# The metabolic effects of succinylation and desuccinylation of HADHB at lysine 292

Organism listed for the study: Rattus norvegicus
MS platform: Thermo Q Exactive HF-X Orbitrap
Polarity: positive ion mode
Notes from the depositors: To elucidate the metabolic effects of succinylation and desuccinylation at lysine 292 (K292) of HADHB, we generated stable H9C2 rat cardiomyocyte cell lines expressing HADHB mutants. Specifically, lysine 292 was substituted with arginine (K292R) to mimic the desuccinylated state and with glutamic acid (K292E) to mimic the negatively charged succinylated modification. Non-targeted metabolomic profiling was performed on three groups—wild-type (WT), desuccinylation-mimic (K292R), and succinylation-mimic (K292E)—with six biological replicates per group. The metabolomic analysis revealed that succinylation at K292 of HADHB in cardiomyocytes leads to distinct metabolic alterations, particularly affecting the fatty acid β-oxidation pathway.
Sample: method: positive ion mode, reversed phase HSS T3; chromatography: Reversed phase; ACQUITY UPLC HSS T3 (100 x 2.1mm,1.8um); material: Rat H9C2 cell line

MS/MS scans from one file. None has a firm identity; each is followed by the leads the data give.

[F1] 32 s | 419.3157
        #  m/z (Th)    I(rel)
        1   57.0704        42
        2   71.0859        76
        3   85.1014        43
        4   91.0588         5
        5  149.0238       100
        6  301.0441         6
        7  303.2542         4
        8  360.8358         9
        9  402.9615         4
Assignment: Formula candidates: C26H43O4+ (score 0.85, explains 77%). The first would be C26H42O4 as [M+H]+. If C26H43O4+: peaks explained: 303.2542 C17H35O4+, 149.0238 C8H5O3+, 85.1014 C6H13+, 71.0859 C5H11+, 57.0704 C4H9+. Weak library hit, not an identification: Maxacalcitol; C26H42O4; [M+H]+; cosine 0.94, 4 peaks.

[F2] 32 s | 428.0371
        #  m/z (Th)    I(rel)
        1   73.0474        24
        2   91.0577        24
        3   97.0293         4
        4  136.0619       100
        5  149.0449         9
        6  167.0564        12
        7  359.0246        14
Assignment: [M+H]+ of C10H15N5O10P2; probably Adenosine 5'-diphosphate, Nc1ncnc2c1ncn2C1OC(COP(=O)(O)OP(=O)(O)O)C(O)C1O or a near isomer. Likely class: Purine nucleotides.
Peak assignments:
- 97.0293 C5H5O2+
- 149.0449 C5H9O5+
Candidates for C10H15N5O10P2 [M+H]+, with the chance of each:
- Adenosine 3',5'-diphosphate, Nc1ncnc2c1ncn2C1OC(COP(=O)(O)O)C(OP(=O)(O)O)C1O: 0.23
- Adenosine 5'-diphosphate, Nc1ncnc2c1ncn2C1OC(COP(=O)(O)OP(=O)(O)O)C(O)C1O: 0.11
- adenosine-2'-5'-diphosphate, Nc1ncnc2c1ncn2C1OC(COP(=O)(O)O)C(O)C1OP(=O)(O)O: 0.05
- Nc1ncnc2c1ncn2C1OC(COP(=O)(O)O)C(O)(P(=O)(O)O)C1O: 0.05
- none of these: 0.56

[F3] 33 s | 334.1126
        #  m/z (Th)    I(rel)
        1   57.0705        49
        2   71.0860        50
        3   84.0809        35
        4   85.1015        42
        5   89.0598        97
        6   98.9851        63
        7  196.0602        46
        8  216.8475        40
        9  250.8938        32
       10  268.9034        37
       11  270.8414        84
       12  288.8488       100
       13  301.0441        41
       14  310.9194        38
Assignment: By mass alone: 89.0598 C4H9O2+, 85.1015 C6H13+, 84.0809 C5H10N+, 71.0860 C5H11+, 57.0705 C4H9+.

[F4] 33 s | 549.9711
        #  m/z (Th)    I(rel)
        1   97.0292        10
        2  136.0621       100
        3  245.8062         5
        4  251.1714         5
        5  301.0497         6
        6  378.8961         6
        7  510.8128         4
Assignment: By mass alone: 136.0621 C5H6N5+, 97.0292 C5H5O2+.

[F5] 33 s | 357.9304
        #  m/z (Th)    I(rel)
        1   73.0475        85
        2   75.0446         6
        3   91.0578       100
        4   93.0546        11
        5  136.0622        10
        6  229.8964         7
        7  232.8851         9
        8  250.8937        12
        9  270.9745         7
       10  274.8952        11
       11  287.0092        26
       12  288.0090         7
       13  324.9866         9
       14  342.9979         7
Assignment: By mass alone: 136.0622 C5H6N5+, 93.0546 C3H9O3+, 75.0446 C3H7O2+.

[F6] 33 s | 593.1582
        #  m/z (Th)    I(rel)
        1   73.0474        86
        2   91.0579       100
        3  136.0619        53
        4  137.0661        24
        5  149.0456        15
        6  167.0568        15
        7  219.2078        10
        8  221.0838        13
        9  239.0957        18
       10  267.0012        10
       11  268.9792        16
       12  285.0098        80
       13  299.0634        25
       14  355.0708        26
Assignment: By mass alone: 167.0568 C6H7N4O2+.

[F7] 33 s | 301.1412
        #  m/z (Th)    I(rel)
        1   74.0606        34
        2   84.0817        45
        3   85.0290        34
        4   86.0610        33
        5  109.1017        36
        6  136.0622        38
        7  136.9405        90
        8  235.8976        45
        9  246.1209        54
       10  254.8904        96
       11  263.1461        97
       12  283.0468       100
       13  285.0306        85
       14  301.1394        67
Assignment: By mass alone: 136.0622 C5H6N5+, 109.1017 C8H13+, 85.0290 C4H5O2+, 84.0817 C5H10N+, 74.0606 C3H8NO+.

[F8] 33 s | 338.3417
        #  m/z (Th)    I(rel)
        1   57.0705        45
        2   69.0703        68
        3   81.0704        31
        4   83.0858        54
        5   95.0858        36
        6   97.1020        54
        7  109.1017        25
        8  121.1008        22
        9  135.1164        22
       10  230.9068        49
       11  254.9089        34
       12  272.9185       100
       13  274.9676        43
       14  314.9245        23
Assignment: Composition C22H44NO+; not identified further.
Peak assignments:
- 57.0705 C4H9+
- 69.0703 C5H9+
- 81.0704 C6H9+
- 83.0858 C6H11+
- 95.0858 C7H11+
- 97.1020 C7H13+
- 109.1017 C8H13+
- 121.1008 C9H13+
- 135.1164 C10H15+

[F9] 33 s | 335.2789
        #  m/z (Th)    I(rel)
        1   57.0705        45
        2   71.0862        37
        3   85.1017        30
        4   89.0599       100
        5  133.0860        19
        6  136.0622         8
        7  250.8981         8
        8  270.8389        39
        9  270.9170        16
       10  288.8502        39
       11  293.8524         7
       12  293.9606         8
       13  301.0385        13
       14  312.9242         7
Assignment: Tentatively 2-[2-[2-(2-decoxyethoxy)ethoxy]ethoxy]ethanol, CCCCCCCCCCOCCOCCOCCOCCO or a related isomer (C18H38O5, [M+H]+). Likely class: Organooxygen compounds.
Peak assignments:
- 57.0705 C4H9+
- 71.0862 C5H11+
- 85.1017 C6H13+
Candidates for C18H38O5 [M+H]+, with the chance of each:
- 2-[2-[2-(2-decoxyethoxy)ethoxy]ethoxy]ethanol, CCCCCCCCCCOCCOCCOCCOCCO: 0.51
- 2-[2-[2-[2-(3-methylnonoxy)ethoxy]ethoxy]ethoxy]ethanol, CCCCCCC(C)CCOCCOCCOCCOCCO: 0.03
- 2-[2-[2-[2-(8-methylnonoxy)ethoxy]ethoxy]ethoxy]ethanol, CC(C)CCCCCCCOCCOCCOCCOCCO: 0.03
- none of these: 0.43

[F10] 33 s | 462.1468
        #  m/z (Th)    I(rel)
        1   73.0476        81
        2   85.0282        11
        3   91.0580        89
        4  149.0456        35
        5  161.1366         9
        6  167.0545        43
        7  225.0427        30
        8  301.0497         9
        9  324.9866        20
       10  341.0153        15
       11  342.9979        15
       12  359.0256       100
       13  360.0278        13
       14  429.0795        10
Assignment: Reads as siloxane background ion.

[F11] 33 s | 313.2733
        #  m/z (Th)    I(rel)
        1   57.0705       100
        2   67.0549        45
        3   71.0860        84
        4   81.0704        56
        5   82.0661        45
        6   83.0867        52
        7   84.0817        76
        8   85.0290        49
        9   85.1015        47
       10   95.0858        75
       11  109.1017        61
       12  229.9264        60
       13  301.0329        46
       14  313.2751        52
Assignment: By mass alone: 109.1017 C8H13+, 95.0858 C7H11+, 85.1015 C6H13+, 85.0290 C4H5O2+, 84.0817 C5H10N+, 81.0704 C6H9+, 71.0860 C5H11+, 67.0549 C5H7+, 57.0705 C4H9+.

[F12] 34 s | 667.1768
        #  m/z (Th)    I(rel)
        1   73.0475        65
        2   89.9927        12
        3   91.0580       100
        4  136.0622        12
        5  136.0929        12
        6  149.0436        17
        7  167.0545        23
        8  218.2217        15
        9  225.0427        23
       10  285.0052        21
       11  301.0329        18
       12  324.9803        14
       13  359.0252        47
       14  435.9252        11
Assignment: Reads as siloxane background ion.

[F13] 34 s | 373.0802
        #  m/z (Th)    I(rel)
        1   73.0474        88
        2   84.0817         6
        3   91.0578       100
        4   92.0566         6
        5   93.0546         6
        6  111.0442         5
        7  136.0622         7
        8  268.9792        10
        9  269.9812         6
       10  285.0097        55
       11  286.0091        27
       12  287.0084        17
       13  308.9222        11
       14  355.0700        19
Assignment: Reads as siloxane background ion.

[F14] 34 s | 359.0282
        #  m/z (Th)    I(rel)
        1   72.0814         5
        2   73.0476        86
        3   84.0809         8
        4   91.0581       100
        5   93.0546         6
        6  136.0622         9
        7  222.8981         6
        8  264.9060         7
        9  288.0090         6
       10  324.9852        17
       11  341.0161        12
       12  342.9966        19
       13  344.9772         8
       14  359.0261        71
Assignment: By mass alone: 136.0622 C5H6N5+, 93.0546 C3H9O3+, 84.0809 C5H10N+, 72.0814 C4H10N+.

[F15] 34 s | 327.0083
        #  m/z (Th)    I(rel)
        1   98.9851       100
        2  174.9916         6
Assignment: Ion formula probably C9H19Cl3O4P+.

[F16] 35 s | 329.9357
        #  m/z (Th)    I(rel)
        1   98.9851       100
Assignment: Reads as inorganic or metal-containing ion.

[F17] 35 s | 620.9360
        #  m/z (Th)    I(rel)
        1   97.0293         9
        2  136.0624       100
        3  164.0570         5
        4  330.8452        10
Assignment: By mass alone: 164.0570 C6H6N5O+, 136.0624 C5H6N5+, 97.0293 C5H5O2+.

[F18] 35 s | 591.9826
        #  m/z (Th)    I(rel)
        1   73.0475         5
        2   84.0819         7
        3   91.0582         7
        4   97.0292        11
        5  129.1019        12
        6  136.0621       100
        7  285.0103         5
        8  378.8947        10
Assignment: By mass alone: 136.0621 C5H6N5+, 97.0292 C5H5O2+.

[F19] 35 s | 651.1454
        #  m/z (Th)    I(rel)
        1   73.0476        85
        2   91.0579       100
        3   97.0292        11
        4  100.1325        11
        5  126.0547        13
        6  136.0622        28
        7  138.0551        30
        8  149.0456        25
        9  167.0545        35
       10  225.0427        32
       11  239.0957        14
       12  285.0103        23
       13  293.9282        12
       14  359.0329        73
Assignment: Reads as siloxane background ion.

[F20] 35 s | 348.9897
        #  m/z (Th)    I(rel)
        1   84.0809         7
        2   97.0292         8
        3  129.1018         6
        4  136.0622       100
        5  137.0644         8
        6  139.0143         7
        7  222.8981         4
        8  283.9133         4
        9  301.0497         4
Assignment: Ion formula probably C9H18Cl3NaO4P+. Another ion of the same compound would help confirm this.

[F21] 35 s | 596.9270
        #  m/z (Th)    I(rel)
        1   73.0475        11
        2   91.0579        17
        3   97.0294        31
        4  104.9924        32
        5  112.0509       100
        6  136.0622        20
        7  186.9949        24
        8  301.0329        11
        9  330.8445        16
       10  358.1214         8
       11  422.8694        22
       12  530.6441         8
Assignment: By mass alone: 136.0622 C5H6N5+, 112.0509 C4H6N3O+, 97.0294 C5H5O2+.

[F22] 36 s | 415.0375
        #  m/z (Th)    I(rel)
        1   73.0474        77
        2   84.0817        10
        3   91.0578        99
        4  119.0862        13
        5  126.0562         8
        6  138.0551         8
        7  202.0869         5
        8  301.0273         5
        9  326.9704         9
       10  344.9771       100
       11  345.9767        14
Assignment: By mass alone: 138.0551 C7H8NO2+, 119.0862 C9H11+, 84.0817 C5H10N+.

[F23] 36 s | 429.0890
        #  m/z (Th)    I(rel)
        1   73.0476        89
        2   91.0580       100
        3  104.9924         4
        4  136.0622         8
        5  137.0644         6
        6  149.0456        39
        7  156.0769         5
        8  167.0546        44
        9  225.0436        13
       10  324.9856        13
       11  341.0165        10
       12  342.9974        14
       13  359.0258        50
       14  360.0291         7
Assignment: Reads as siloxane background ion.

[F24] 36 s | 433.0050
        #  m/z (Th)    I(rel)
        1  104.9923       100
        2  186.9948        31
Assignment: Reads as salt cluster ion (C10H15O10Na6+).

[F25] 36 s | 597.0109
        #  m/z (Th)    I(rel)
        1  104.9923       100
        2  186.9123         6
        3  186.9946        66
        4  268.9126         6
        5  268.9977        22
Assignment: Reads as salt cluster ion (C14H21O14Na8+).

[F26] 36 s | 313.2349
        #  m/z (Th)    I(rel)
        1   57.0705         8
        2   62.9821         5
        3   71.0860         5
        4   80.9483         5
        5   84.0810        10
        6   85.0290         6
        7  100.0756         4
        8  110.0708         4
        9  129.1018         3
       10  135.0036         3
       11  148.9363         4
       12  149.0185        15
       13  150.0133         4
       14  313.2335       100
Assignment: By mass alone: 85.0290 C4H5O2+, 84.0810 C5H10N+, 71.0860 C5H11+, 57.0705 C4H9+.

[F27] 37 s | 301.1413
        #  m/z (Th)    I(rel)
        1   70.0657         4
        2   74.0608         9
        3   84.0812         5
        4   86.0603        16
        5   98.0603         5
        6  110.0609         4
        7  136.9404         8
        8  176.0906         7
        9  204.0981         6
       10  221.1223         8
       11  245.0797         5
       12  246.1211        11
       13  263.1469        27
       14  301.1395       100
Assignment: Mass differences fit C4H8 to 245.0797. By mass alone: 110.0609 C6H8NO+, 98.0603 C5H8NO+, 86.0603 C4H8NO+, 84.0812 C5H10N+, 74.0608 C3H8NO+, 70.0657 C4H8N+.

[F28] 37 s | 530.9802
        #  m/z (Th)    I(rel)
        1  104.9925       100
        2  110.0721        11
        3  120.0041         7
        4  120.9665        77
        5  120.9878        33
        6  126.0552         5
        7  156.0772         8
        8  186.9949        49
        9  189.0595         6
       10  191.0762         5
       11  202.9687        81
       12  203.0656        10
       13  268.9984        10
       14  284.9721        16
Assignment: Reads as inorganic or metal-containing ion.

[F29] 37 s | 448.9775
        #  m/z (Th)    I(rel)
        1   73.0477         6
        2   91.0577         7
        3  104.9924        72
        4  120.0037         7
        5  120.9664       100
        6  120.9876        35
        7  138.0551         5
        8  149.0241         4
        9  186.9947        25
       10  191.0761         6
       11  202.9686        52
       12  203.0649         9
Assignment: Reads as inorganic or metal-containing ion.
